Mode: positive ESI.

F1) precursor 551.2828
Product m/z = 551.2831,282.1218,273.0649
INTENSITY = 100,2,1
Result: C24H48KO11+; most likely C24H48O11 as [M+K]+. No structure assigned. Another ion of the same compound would help confirm this. Confidence 0.88. Retention 3.5 min.

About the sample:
Species: Homo sapiens
Acquired on: Q Exactive
Study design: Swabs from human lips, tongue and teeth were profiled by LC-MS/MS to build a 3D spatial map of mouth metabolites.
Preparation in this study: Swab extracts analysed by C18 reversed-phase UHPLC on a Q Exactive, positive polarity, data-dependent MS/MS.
Method: C18 RP-UHPLC, Q Exactive, positive mode
Material: mouth swab
Project: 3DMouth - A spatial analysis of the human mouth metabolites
